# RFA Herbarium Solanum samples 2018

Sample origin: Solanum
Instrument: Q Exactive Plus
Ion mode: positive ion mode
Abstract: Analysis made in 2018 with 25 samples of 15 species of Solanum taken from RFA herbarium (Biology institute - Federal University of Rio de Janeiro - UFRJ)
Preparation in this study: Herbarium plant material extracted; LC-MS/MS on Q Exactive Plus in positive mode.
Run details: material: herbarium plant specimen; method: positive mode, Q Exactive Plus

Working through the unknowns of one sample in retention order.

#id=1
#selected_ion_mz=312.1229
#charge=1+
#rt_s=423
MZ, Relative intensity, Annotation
312.1231, 22, C18H18NO4+ precursor
294.0748, 42, 
177.0544, 100, C10H9O3+
145.0282, 5, C9H5O2+
121.1520, 4, 
115.8391, 4, 
69.0527, 8, 
69.0492, 3, 
//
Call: Tentative composition C18H18NO4+. Another ion of the same compound would help confirm this.

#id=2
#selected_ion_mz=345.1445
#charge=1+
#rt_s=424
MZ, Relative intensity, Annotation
345.1441, 100, C18H21N2O5+ precursor
328.2021, 1, 
327.1328, 8, 
317.1494, 12, C17H21N2O4+
315.0883, 1, 
303.6721, 1, 
299.1021, 3, C16H15N2O4+
281.0922, 2, C16H13N2O3+
271.1072, 16, C15H15N2O3+
253.0969, 1, C15H13N2O2+
225.1021, 24, C14H13N2O+
201.1018, 9, C12H13N2O+
200.0942, 2, 
195.2092, 1, 
189.1126, 2, 
137.0595, 2, C8H9O2+
70.0657, 14, C4H8N+
//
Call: Tentative composition C18H21N2O5+.

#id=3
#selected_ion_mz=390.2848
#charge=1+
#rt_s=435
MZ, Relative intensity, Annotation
390.2842, 71, C20H40NO6+ precursor
372.2735, 100, C20H38NO5+
354.2632, 61, C20H36NO4+
336.2521, 26, 
310.2359, 4, 
259.2622, 2, 
258.0865, 31, 
238.7334, 2, 
217.1330, 4, 
180.0401, 4, 
175.1485, 2, 
162.0299, 5, 
121.0649, 3, 
104.0708, 97, C4H10NO2+
78.0571, 3, 
//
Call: Tentative composition C20H40NO6+.
Ranked candidates for C20H39NO6 [M+H]+: sphingofungin B, CCCCCCC(O)CCCCCCC=CC(O)C(O)C(O)C(N)C(=O)O 0.08; 5-amino-1,2,3,4-tetrahydroxyicosane-6,7-dione, CCCCCCCCCCCCCC(=O)C(=O)C(N)C(O)C(O)C(O)CO 0.06; something else 0.86
